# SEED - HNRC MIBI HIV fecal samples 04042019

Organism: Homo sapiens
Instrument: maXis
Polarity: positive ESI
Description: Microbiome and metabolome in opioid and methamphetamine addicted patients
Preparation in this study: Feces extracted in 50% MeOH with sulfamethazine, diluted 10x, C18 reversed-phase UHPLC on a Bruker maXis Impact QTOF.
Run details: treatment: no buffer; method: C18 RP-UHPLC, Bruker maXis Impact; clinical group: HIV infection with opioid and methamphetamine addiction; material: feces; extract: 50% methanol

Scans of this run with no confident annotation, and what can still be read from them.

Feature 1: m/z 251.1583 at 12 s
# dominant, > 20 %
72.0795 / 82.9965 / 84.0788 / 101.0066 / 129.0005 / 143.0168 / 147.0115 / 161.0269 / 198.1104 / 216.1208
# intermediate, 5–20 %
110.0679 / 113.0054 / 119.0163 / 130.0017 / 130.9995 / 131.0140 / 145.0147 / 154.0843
The ion is C10H23N2O5+. This scan alone may not settle the call. Much of the strong signal is not assigned to this ion.

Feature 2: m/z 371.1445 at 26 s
# dominant, > 20 %
116.0679 / 164.0686 [C9H10NO2+] / 192.0629 [C10H10NO3+] / 227.1008 [C10H15N2O4+]
# intermediate, 5–20 %
84.0446 / 84.0788 [C5H10N+] / 97.0262 / 120.0788 [C8H10N+] / 128.0688 [C6H10NO2+] / 162.0535 [C9H8NO2+] / 166.0833 [C9H12NO2+] / 174.0546 / 181.0940 [C9H13N2O2+] / 209.0894 [C10H13N2O3+] / 220.0598 / 242.1036 / 317.1068 / 335.1244
Tentative composition C16H23N2O8+.

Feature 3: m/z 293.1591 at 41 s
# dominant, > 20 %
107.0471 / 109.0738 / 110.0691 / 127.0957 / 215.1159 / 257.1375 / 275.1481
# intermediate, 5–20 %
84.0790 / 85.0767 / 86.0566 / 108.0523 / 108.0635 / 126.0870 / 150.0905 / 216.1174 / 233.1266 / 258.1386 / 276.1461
Precursor loses 2 H2O to 257.1375. Formula candidates: C14H21N4O3+, score 0.89. The first would be C14H20N4O3 as [M+H]+. If C14H21N4O3+: fragments: 275.1481 C14H19N4O2+, 257.1375 C14H17N4O+, 233.1266 C13H17N2O2+, 215.1159 C13H15N2O+, 150.0905 C9H12NO+, 127.0957 C5H11N4+, 110.0691 C5H8N3+, 109.0738 C6H9N2+, 108.0635 C3H10NO3+, 107.0471 C7H7O+, 84.0790 C5H10N+. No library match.

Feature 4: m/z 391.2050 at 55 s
# dominant, > 20 %
230.1368 [C11H20NO4+] / 307.1632 [C16H23N2O4+ loss of CH8O4] / 309.1783 [C16H25N2O4+ loss of CH6O4] / 355.1850
# intermediate, 5–20 %
84.0436 [C4H6NO+] / 86.0943 / 98.0946 [C6H12N+] / 116.0680 / 128.1033 / 150.0875 / 164.1026 / 198.1107 [C10H16NO3+] / 212.1257 [C11H18NO3+] / 216.1193 [C10H18NO4+] / 231.1402 / 242.0960 / 248.1472 [C11H22NO5+] / 357.1976
C17H31N2O8+; most likely C17H30N2O8 as [M+H]+. No structure assigned.
Chance of each structure for C17H30N2O8 [M+H]+: CC(C)CC(NCC(=O)C(O)C(O)C(O)CO)C(=O)N1CCCC1C(=O)O (in silico) 0.17; CCC(C)C(NCC(=O)C(O)C(O)C(O)CO)C(=O)N1CCCC1C(=O)O (in silico) 0.03; not listed 0.80

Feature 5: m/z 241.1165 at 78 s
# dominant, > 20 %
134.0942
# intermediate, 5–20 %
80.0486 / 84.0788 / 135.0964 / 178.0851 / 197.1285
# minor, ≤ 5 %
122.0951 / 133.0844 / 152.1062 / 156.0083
Formula candidates: C11H17N2O4+, score 0.61. The first would be C11H16N2O4 as [M+H]+. If C11H17N2O4+: assigned ions: 178.0851 C10H12NO2+, 152.1062 C9H14NO+, 134.0942 C9H12N+, 133.0844 C6H13O3+, 122.0951 C8H12N+, 84.0788 C5H10N+, 80.0486 C5H6N+. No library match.

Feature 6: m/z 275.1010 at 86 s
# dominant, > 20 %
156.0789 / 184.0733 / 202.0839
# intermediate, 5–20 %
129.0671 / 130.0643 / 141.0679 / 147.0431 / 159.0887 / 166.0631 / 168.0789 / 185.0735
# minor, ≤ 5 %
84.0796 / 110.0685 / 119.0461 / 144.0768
Formula candidates: C14H15N2O4+, score 0.76. The first would be C14H14N2O4 as [M+H]+. If C14H15N2O4+: fragments: 202.0839 C12H12NO2+, 184.0733 C12H10NO+, 168.0789 C12H10N+, 166.0631 C12H8N+, 156.0789 C11H10N+, 147.0431 C9H7O2+, 141.0679 C11H9+, 130.0643 C9H8N+. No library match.

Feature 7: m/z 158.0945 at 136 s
# dominant, > 20 %
115.0518 / 143.0711 [C10H9N+•] / 158.0937 [C11H12N+ (precursor)]
# intermediate, 5–20 %
103.0543 / 116.0581 / 117.0543 / 128.0574 / 130.0627 [C9H8N+ loss of C2H4] / 142.0628 [C10H8N+ loss of CH4] / 144.0732 / 156.0792
C11H12N+; most likely C11H11N as [M+H]+. No structure assigned.

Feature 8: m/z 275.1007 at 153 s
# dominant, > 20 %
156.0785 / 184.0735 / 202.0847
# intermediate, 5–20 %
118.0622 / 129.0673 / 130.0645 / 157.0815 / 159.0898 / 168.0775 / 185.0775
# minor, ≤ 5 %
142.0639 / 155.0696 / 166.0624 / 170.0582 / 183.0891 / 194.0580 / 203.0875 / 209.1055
Formula candidates: C14H15N2O4+, score 0.78. The first would be C14H14N2O4 as [M+H]+. If C14H15N2O4+: assigned ions: 202.0847 C12H12NO2+, 184.0735 C12H10NO+, 183.0891 C12H11N2+, 170.0582 C11H8NO+, 159.0898 C10H11N2+, 156.0785 C11H10N+, 130.0645 C9H8N+. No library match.

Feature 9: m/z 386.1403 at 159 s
# dominant, > 20 %
202.1057 [C9H16NO4+] / 224.0879 [C9H15NNaO4+] / 386.1406 [C15H25NNaO9+ (precursor)]
# intermediate, 5–20 %
86.0946 [C5H12N+] / 110.0560 [C4H9NNaO+] / 124.0742 [C7H10NO+] / 129.0997 / 142.0840 [C7H12NO2+] / 149.1015 / 159.0838 / 184.0942 [C9H14NO3+] / 185.0386 / 194.0767 [C8H13NNaO3+] / 203.1084 / 219.1033 / 225.0913 / 242.0973 [C9H17NNaO5+] / 324.1420
C15H25NNaO9+; most likely C15H25NO9 as [M+Na]+. No structure assigned.

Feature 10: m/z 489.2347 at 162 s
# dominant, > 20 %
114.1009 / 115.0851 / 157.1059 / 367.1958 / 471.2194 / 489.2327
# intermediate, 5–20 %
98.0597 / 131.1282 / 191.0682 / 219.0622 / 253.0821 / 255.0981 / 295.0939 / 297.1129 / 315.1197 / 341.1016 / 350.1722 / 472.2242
Precursor loses H2O to 471.2194. Fragments with one fitting formula: 157.1059 C6H13N4O+, 131.1282 C5H15N4+, 115.0851 C5H11N2O+, 114.1009 C5H12N3+, 98.0597 C5H8NO+. No formula scored well. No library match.

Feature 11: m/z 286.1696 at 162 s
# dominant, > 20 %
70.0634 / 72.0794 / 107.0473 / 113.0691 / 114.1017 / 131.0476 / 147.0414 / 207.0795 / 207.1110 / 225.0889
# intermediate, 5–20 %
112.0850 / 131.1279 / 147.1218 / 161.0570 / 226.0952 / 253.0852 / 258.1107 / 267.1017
Likely metal adduct ion.

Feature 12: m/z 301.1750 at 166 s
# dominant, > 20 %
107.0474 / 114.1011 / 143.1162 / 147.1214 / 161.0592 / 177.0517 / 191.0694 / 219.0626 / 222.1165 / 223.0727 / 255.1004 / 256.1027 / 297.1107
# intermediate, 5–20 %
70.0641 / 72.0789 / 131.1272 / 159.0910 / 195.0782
Tentative composition C14H25N2O5+. This scan alone may not settle the call. Much of the strong signal is not assigned to this ion.

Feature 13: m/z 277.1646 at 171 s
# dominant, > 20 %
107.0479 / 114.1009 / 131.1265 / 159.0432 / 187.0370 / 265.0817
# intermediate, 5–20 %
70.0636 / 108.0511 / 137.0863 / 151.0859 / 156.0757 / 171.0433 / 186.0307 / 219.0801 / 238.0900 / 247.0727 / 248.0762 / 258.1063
Fragments with one fitting formula: 114.1009 C5H12N3+, 70.0636 C4H8N+. No formula scored well. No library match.

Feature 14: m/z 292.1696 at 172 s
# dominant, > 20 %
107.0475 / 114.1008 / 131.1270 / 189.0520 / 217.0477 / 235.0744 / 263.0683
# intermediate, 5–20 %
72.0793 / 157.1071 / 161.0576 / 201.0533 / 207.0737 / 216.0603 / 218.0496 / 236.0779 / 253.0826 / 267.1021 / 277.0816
Fragments with one fitting formula: 131.1270 C5H15N4+, 72.0793 C4H10N+. No formula scored well. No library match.

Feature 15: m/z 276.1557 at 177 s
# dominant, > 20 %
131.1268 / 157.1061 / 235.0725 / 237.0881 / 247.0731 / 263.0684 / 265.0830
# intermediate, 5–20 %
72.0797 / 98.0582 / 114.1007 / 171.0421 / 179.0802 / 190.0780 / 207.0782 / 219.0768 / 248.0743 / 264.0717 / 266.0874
Fragments with one fitting formula: 157.1061 C6H13N4O+, 131.1268 C5H15N4+, 114.1007 C5H12N3+, 72.0797 C4H10N+. No formula scored well. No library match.

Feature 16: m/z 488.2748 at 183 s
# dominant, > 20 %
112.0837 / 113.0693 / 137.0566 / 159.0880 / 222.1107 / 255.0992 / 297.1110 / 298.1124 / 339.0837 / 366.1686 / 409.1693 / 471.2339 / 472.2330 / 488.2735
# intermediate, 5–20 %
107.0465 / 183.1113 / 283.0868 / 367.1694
Fragments with one fitting formula: 113.0693 C5H9N2O+. No formula scored well. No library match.

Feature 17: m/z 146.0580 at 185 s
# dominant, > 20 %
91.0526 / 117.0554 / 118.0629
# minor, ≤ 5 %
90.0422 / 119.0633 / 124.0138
Precursor loses CO to 118.0629. Fragments with one fitting formula: 91.0526 C7H7+. Commonly read as 91.0526 (benzyl or tropylium), though other structures fit. No formula scored well. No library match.

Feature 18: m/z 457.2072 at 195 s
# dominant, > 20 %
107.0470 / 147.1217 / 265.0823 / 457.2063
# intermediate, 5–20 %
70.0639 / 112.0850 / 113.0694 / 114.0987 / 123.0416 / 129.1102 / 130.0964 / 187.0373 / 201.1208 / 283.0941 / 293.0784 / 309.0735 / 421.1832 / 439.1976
Precursor loses 2 H2O to 421.1832. Fragments with one fitting formula: 147.1217 C5H15N4O+, 113.0694 C5H9N2O+, 112.0850 C5H10N3+, 70.0639 C4H8N+. Commonly read as 70.0639 (proline immonium), though other structures fit. Formula candidates: C23H29N4O6+, score 0.25. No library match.

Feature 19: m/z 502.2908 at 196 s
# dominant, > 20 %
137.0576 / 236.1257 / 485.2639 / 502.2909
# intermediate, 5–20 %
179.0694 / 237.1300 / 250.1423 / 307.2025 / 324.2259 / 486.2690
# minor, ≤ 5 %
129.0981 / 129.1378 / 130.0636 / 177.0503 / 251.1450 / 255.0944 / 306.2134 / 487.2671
Formula candidates: C24H44N3O6S+, score 0.33; C30H41NNaO4+, score 0.09. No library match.

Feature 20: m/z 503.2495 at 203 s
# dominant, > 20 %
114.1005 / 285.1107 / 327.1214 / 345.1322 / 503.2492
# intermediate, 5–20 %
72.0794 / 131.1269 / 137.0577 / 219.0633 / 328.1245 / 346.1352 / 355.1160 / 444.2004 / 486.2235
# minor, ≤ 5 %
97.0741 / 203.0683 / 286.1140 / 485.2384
Fragments with one fitting formula: 131.1269 C5H15N4+, 114.1005 C5H12N3+, 72.0794 C4H10N+. Formula candidates: C22H39N4O7S+, score 0.25. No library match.

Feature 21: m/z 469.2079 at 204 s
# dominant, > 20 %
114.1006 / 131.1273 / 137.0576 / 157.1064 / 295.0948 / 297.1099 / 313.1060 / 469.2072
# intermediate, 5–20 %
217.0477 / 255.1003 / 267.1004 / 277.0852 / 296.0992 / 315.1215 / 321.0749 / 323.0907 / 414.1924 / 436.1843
Fragments with one fitting formula: 131.1273 C5H15N4+, 114.1006 C5H12N3+. No formula scored well. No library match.

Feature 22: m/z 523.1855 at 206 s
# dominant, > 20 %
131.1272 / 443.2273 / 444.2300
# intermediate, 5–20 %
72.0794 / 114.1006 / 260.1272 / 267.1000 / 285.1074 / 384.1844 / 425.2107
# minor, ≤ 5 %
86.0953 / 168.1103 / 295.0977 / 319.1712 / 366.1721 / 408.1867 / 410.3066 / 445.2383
Precursor loses SO3 to 443.2273. Fragments with one fitting formula: 131.1272 C5H15N4+, 114.1006 C5H12N3+, 72.0794 C4H10N+. No formula scored well. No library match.

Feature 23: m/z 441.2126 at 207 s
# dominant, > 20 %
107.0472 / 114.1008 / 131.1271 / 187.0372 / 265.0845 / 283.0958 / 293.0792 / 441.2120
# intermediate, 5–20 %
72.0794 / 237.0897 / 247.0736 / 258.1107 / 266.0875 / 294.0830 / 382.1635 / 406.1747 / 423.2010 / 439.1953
Tentatively N#Cc1ccc2[nH]cc(C=CCCN3CCN(c4ccc5oc(C(N)=O)cc5c4)CC3)c2c1 (C26H25N5O2, [M+H]+). What was isolated is the M+1 isotope of that ion.

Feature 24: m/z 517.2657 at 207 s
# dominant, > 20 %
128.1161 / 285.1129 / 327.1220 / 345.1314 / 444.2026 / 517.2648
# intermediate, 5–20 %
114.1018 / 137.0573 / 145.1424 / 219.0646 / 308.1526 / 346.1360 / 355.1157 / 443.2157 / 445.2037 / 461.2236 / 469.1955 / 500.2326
Fragments with one fitting formula: 145.1424 C6H17N4+, 128.1161 C6H14N3+. No formula scored well. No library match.

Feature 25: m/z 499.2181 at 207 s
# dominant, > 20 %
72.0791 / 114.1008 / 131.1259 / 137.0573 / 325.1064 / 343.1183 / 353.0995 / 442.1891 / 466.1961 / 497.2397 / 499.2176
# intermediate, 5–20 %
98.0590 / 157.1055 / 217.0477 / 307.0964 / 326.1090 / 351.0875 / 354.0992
Fragments with one fitting formula: 114.1008 C5H12N3+, 72.0791 C4H10N+. No formula scored well. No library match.
